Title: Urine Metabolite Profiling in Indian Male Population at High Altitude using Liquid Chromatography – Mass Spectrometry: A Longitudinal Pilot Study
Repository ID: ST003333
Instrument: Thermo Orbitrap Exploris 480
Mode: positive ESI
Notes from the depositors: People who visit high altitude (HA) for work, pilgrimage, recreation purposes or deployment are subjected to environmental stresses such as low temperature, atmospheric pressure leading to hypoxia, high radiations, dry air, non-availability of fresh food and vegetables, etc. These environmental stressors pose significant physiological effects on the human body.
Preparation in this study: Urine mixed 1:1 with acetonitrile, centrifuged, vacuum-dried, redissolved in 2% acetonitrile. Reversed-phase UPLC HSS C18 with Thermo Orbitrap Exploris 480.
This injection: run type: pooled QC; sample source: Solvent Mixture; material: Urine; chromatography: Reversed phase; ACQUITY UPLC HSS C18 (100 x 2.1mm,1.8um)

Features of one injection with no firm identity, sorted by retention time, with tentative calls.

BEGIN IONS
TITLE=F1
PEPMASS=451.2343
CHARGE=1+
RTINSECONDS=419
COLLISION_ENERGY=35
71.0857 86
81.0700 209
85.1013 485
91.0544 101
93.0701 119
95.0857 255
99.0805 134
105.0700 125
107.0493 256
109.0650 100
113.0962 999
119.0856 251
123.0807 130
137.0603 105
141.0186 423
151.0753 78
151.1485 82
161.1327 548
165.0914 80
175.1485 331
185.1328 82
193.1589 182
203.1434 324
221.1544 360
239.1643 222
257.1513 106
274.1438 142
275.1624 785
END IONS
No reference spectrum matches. Formula candidates: C25H31N4O4+, score 0.16. Small ions: 165.0914 C10H13O2+, 161.1327 C12H17+, 151.1485 C11H19+, 141.0186 C6H5O4+, 137.0603 C8H9O2+, 123.0807 C8H11O+, 119.0856 C9H11+, 113.0962 C7H13O+, 109.0650 C7H9O+, 107.0493 C7H7O+, 105.0700 C8H9+, 99.0805 C6H11O+, 95.0857 C7H11+, 93.0701 C7H9+, 91.0544 C7H7+, 85.1013 C6H13+, 81.0700 C6H9+, 71.0857 C5H11+. The spectrum may be mixed.

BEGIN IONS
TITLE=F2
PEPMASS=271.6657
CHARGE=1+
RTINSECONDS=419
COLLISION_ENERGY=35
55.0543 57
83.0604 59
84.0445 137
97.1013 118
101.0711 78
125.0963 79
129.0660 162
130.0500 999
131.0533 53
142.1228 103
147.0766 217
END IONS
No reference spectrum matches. No formula scored well. Small ions: 55.0543 C4H7+.

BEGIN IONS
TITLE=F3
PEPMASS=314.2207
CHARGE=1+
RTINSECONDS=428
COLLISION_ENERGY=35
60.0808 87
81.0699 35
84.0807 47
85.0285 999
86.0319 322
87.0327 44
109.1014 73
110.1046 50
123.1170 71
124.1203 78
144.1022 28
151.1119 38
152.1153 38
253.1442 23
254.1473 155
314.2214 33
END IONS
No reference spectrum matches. No formula scored well. Small ions: 123.1170 C9H15+, 109.1014 C8H13+, 85.0285 C4H5O2+, 60.0808 C3H10N+.

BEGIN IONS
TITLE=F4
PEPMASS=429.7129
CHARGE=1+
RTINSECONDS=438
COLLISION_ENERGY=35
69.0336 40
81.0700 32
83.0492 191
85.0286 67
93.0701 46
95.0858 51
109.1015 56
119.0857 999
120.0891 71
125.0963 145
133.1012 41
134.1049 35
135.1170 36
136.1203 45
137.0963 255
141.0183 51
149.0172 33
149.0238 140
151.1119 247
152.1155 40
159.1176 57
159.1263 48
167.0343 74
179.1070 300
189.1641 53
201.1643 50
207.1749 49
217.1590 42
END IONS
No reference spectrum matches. No formula scored well. Small ions: 151.1119 C10H15O+, 141.0183 C6H5O4+, 137.0963 C9H13O+, 125.0963 C8H13O+, 119.0857 C9H11+, 109.1015 C8H13+, 95.0858 C7H11+, 85.0286 C4H5O2+, 83.0492 C5H7O+.

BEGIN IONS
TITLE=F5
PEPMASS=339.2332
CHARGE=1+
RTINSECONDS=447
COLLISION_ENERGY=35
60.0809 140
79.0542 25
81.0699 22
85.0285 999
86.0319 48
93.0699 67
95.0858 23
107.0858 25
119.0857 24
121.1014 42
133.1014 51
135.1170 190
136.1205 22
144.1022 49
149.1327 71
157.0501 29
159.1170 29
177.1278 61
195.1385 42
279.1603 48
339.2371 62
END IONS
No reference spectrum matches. No formula scored well. Small ions: 149.1327 C11H17+, 135.1170 C10H15+, 133.1014 C10H13+, 93.0699 C7H9+, 85.0285 C4H5O2+, 60.0809 C3H10N+.

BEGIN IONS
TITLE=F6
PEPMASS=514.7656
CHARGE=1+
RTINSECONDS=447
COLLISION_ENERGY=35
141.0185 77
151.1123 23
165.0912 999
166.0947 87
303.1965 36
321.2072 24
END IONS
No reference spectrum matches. No formula scored well. Small ions: 165.0912 C10H13O2+, 141.0185 C6H5O4+.

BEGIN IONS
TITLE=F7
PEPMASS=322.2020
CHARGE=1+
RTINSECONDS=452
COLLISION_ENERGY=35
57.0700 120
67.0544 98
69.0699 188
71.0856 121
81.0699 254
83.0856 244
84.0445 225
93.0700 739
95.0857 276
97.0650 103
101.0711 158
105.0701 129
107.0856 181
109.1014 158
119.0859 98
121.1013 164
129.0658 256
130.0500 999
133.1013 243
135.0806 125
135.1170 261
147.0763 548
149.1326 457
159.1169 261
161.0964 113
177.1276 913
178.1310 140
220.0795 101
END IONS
Ion formula probably C18H28NO4+. The spectrum may be mixed.
Peaks: 57.0700 = C4H9+; 67.0544 = C5H7+; 69.0699 = C5H9+; 71.0856 = C5H11+; 81.0699 = C6H9+; 83.0856 = C6H11+; 84.0445 = C4H6NO+; 93.0700 = C7H9+; 95.0857 = C7H11+; 97.0650 = C6H9O+; 105.0701 = C8H9+; 107.0856 = C8H11+; 109.1014 = C8H13+; 119.0859 = C9H11+; 121.1013 = C9H13+; 130.0500 = C5H8NO3+ (C13H20O lost); 133.1013 = C10H13+ (C8H15NO4 lost); 135.0806 = C9H11O+ (C9H17NO3 lost); 135.1170 = C10H15+ (C8H13NO4 lost); 149.1326 = C11H17+ (C7H11NO4 lost); 159.1169 = C12H15+ (C6H13NO4 lost); 161.0964 = C11H13O+ (C7H15NO3 lost); 177.1276 = C12H17O+ (C6H11NO3 lost)

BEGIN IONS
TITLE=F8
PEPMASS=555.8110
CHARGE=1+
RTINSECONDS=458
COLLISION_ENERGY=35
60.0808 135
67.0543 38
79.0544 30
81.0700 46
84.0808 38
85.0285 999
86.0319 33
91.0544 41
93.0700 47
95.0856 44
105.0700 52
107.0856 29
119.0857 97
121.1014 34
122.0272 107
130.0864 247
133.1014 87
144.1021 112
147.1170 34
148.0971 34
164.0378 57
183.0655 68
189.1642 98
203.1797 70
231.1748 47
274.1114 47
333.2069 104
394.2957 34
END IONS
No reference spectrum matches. No formula scored well. Small ions: 144.1021 C7H14NO2+, 133.1014 C10H13+, 130.0864 C6H12NO2+, 119.0857 C9H11+, 105.0700 C8H9+, 85.0285 C4H5O2+, 60.0808 C3H10N+.

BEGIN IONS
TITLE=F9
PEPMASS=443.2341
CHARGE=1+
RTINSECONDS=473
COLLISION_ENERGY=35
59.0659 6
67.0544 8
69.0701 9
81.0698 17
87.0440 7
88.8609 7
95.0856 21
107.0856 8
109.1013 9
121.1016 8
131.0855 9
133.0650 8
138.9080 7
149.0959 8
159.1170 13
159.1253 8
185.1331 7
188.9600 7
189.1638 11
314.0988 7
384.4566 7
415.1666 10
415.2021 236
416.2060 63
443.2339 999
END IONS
Ion formula probably C28H31N2O3+.
Peaks: 81.0698 = C6H9+; 95.0856 = C7H11+; 159.1170 = C12H15+; 189.1638 = C14H21+; 415.2021 = C26H27N2O3+ (C2H4 lost); 443.2339 = C28H31N2O3+ (precursor)

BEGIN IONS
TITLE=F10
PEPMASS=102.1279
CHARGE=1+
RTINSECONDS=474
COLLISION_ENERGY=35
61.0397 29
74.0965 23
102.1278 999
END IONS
The ion is C6H16N+. A better scan would help confirm this.

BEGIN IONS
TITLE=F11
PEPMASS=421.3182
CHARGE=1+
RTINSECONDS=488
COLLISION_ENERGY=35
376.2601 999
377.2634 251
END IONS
Ion formula probably C23H41N4O3+.
Peaks: 376.2601 = C21H34N3O3+ (C2H7N lost)

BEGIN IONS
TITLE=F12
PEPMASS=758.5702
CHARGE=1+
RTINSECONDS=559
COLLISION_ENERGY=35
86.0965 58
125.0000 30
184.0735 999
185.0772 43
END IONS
A weak lead: PC 34:2, C42H80NO8P, [M+H]+.
Peaks: 86.0965 = C5H12N+; 184.0735 = C5H15NO4P+

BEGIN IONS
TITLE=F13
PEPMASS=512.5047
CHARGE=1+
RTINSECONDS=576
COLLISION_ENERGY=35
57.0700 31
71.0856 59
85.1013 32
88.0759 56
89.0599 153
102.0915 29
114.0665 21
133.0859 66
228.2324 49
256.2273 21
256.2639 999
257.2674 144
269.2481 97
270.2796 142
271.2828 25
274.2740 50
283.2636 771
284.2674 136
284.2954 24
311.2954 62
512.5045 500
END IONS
The ion is C32H66NO3+. A better scan would help confirm this.
Peaks: 71.0856 = C5H11+; 88.0759 = C4H10NO+; 228.2324 = C14H30NO+; 256.2639 = C16H34NO+; 269.2481 = C17H33O2+; 270.2796 = C17H36NO+; 274.2740 = C16H36NO2+; 283.2636 = C18H35O2+; 311.2954 = C20H39O2+; 512.5045 = C32H66NO3+ (precursor)

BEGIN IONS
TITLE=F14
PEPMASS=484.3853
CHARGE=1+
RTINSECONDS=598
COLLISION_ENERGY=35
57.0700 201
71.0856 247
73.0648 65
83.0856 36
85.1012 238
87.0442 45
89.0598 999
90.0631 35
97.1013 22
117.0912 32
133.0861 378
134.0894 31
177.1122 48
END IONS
[M+NH4]+ of C24H50O8; a weak lead is CCCCCCCCCCOCCOCCOCCOCCOCCOCCOCCO or something close to it. Class: Organooxygen compounds.
Structure candidates for C24H50O8 [M+NH4]+, most likely first: 0.39 CCCCCCCCCCOCCOCCOCCOCCOCCOCCOCCO; 0.61 not listed
Peaks: 57.0700 = C4H9+; 71.0856 = C5H11+; 73.0648 = C4H9O+; 85.1012 = C6H13+; 87.0442 = C4H7O2+; 89.0598 = C4H9O2+; 133.0861 = C6H13O3+; 177.1122 = C8H17O4+

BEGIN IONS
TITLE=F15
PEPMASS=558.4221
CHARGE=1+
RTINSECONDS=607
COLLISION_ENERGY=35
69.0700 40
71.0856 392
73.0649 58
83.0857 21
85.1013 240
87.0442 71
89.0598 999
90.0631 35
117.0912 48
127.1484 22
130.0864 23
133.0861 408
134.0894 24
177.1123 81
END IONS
[M+NH4]+ of C27H56O10; best candidate, uncertain: CCCCCCCCCOCCOCCOCCOCCOCCOCCOCCOCCOCCO. Class: Organooxygen compounds.
Structure candidates for C27H56O10 [M+NH4]+, most likely first: 0.56 CCCCCCCCCOCCOCCOCCOCCOCCOCCOCCOCCOCCO; 0.44 not listed
Peaks: 71.0856 = C5H11+; 73.0649 = C4H9O+; 85.1013 = C6H13+; 87.0442 = C4H7O2+; 89.0598 = C4H9O2+; 117.0912 = C6H13O2+; 133.0861 = C6H13O3+; 177.1123 = C8H17O4+

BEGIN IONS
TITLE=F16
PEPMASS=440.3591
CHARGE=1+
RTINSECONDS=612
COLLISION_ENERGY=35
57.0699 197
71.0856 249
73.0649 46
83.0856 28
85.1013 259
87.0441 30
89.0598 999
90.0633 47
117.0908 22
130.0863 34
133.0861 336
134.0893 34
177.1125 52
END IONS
[M+NH4]+ of C22H46O7; a weak lead is CCCCCCCCCCOCCOCCOCCOCCOCCOCCO or something close to it. Class: Organooxygen compounds.
Structure candidates for C22H46O7 [M+NH4]+, most likely first: 0.47 CCCCCCCCCCOCCOCCOCCOCCOCCOCCO; 0.06 CC(C)CCCCCCCOCCOCCOCCOCCOCCOCCO; 0.47 not listed
Peaks: 57.0699 = C4H9+; 71.0856 = C5H11+; 73.0649 = C4H9O+; 85.1013 = C6H13+; 89.0598 = C4H9O2+; 133.0861 = C6H13O3+; 177.1125 = C8H17O4+

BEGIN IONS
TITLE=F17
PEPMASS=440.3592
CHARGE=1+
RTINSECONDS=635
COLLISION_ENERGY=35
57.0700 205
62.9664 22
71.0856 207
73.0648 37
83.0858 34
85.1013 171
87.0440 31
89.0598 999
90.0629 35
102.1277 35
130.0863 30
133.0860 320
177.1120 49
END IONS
[M+NH4]+ of C22H46O7; a weak lead is CCCCCCCCCCOCCOCCOCCOCCOCCOCCO or something close to it. Class: Organooxygen compounds.
Structure candidates for C22H46O7 [M+NH4]+, most likely first: 0.47 CCCCCCCCCCOCCOCCOCCOCCOCCOCCO; 0.06 CC(C)CCCCCCCOCCOCCOCCOCCOCCOCCO; 0.47 not listed
Peaks: 57.0700 = C4H9+; 71.0856 = C5H11+; 85.1013 = C6H13+; 89.0598 = C4H9O2+; 133.0860 = C6H13O3+; 177.1120 = C8H17O4+

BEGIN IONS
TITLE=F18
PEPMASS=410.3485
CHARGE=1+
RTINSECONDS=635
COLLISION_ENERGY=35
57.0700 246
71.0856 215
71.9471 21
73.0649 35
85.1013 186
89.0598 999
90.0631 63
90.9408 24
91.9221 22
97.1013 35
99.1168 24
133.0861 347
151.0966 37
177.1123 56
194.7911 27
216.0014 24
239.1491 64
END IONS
[M+NH4]+ of C21H44O6; a weak lead is 2-[2-[2-[2-(2-undecoxyethoxy)ethoxy]ethoxy]ethoxy]ethanol, CCCCCCCCCCCOCCOCCOCCOCCOCCO or something close to it. Class: Organooxygen compounds.
Structure candidates for C21H44O6 [M+NH4]+, most likely first: 0.56 2-[2-[2-[2-(2-undecoxyethoxy)ethoxy]ethoxy]ethoxy]ethanol, CCCCCCCCCCCOCCOCCOCCOCCOCCO; 0.06 CC(C)CCCCCCCCOCCOCCOCCOCCOCCO; 0.05 CCCCCCCC(C)CCOCCOCCOCCOCCOCCO; 0.05 CCC(C)CCCCCCCOCCOCCOCCOCCOCCO; 0.28 not listed
Peaks: 57.0700 = C4H9+; 71.0856 = C5H11+; 85.1013 = C6H13+; 239.1491 = C10H23O6+ (C11H25N lost)

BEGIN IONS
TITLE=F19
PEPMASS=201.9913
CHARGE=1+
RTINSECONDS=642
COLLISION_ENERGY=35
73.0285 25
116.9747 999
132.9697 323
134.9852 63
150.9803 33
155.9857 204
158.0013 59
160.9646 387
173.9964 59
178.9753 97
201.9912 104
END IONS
Likely inorganic or metal-containing ion.
